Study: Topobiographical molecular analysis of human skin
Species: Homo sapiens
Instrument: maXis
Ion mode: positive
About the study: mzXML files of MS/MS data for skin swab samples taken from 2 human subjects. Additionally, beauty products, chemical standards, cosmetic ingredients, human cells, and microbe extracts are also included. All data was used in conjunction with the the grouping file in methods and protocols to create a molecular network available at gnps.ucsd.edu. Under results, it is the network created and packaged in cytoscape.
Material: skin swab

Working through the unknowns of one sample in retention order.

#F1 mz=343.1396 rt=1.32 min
strong (>30%): 105.0319 [C7H5O+] 163.0732 [C10H11O2+ loss of C6H12O6]
medium (5-30%): 106.0362 116.9622 164.0764 283.0305
weak (<5%): 140.0726 163.1124 [C11H15O+ loss of C5H8O7] 177.0857 232.0832 323.1168 341.2953
Assignment: Best ion formula, uncertain: C16H23O8+. Confidence 0.65.
Chance of each structure for C16H22O8 [M+H]+: O=C(OCCCOC1OC(CO)C(O)C(O)C1O)c1ccccc1 (in silico) (10%); not listed (90%)

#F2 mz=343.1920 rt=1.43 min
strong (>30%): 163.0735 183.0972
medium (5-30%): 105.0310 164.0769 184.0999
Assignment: Best ion formula, uncertain: C21H27O4+. Much of the strong signal is not assigned to this ion.

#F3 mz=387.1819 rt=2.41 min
strong (>30%): 207.1367 [C13H19O2+ loss of C9H8O4]
medium (5-30%): 95.0809 113.0579 [C6H9O2+] 123.0801 [C8H11O+] 123.1153 [C9H15+] 125.0954 [C8H13O+] 132.0906 139.0720 149.0935 [C10H13O+] 151.1472 [C11H19+] 161.1273 165.1215 171.1153 [C13H15+] 189.1234 208.1391 369.1197 376.1815 385.2188
Assignment: Best ion formula, uncertain: C22H27O6+. Confidence 0.60.

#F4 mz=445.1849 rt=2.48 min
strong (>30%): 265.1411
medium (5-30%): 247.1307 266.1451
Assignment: Best ion formula, uncertain: C22H30NaO8+. This scan alone may not settle the call. Confidence 0.55.

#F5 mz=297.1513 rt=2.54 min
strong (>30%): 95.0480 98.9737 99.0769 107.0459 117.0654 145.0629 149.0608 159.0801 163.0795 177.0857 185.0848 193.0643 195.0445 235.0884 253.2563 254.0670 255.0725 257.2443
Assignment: Best ion formula, uncertain: C12H25O8+. May be an in-source fragment.

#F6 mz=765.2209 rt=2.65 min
strong (>30%): 145.0623 186.0734 205.0460 217.0824 249.1128 [C14H17O4+] 265.1045 266.1048 267.1224 [C14H19O5+] 324.0539 339.0952 [C21H16NaO3+] 385.0013 401.1553 402.1619 405.1497 583.1738 603.2057 679.6477 761.4553
Assignment: Best ion formula, uncertain: C33H42NaO19+. Confidence 0.58.

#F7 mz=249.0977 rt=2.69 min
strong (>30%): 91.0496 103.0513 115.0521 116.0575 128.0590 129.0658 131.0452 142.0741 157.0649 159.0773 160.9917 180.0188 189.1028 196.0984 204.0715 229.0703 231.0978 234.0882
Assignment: Best ion formula, uncertain: C10H17O7+. This scan alone may not settle the call.

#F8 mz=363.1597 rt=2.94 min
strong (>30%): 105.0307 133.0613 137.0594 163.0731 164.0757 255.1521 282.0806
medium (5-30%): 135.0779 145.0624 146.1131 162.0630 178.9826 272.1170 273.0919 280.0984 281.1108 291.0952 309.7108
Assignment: Best ion formula, uncertain: C20H24FO5+. This scan alone may not settle the call. Much of the strong signal is not assigned to this ion.

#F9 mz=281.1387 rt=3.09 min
strong (>30%): 107.0477 [C7H7O+ loss of C8H14O4] 133.0625 [C9H9O+ loss of C6H12O4] 147.0775 187.1100 [C13H15O+ loss of C2H6O4]
medium (5-30%): 105.0671 108.0507 128.0568 148.0782 158.9933 161.0953 [C11H13O+ loss of C4H8O4] 165.0907 [C10H13O2+ loss of C5H8O3] 177.0025 183.0987 [C10H15O3+ loss of C5H6O2] 184.1393 185.0434 [C8H9O5+ loss of C7H12] 188.1120 268.0988 279.1209
Assignment: Best ion formula, uncertain: C15H21O5+. Confidence 0.84.

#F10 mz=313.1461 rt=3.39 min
strong (>30%): 149.0579 [C9H9O2+ loss of C10H12O2]
medium (5-30%): 105.0311 [C7H5O+] 106.0334 137.1002 147.1073 149.1305 [C11H17+ loss of C8H4O4] 150.0596 153.0893 [C9H13O2+ loss of C10H8O2] 155.0660 163.0313 165.0914 [C10H13O2+ loss of C9H8O2] 167.1414 195.1029 203.1374 213.0717 217.1599 272.1234 277.1380
Assignment: Best ion formula, uncertain: C19H21O4+. This scan alone may not settle the call. Confidence 0.78.

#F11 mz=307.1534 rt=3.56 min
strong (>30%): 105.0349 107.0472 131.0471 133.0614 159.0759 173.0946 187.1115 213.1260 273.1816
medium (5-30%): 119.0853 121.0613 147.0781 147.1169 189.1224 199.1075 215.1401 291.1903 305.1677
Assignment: Best ion formula, uncertain: C17H23O5+. This scan alone may not settle the call.

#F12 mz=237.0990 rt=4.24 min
strong (>30%): 105.0311 [C7H5O+ loss of C3H13KN2O] 163.0746
medium (5-30%): 106.0316 107.0829 115.0739 [C6H11O2+ loss of C4H7KN2] 117.0913 [C6H13O2+ loss of C4H5KN2] 125.0918 149.1301 164.0820 [C8H15KN+ loss of C2H3NO2] 177.0847 186.0598 191.1052 202.0366 218.1425 219.0979 226.0862 227.0559 228.0845
Assignment: Best ion formula, uncertain: C10H18KN2O2+. Another ion of the same compound would help confirm this. Confidence 0.53.

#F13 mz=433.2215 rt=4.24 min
strong (>30%): 227.1261 [C12H19O4+] 245.1356 [C12H21O5+ loss of C12H12O2] 415.2302
medium (5-30%): 125.0928 228.1298 246.1378 397.2196 416.2335
weak (<5%): 105.0314 171.0992 [C9H15O3+] 189.1089 [C9H17O4+] 239.1257 398.2238
Assignment: Best ion formula, uncertain: C24H33O7+. The call may need more than this one scan. Confidence 0.64.

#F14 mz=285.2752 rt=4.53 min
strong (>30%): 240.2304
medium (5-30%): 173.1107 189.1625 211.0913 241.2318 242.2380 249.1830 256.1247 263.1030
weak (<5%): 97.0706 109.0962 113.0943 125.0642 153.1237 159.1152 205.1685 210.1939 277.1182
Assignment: Best ion formula, uncertain: C18H37O2+. This scan alone may not settle the call.

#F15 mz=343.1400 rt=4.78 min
strong (>30%): 105.0311 163.0729
medium (5-30%): 153.0943 160.9917 164.0765 207.1010 [C12H15O3+ loss of C5H4N4O] 215.1723 240.2281 254.2490 286.1230
weak (<5%): 91.0515 [C2H7N2O2+] 100.9878 [C3HO4+] 125.0910 145.0983 183.1345 226.1162 258.0949 310.2148
Assignment: Best ion formula, uncertain: C17H19N4O4+. Confidence 0.63.
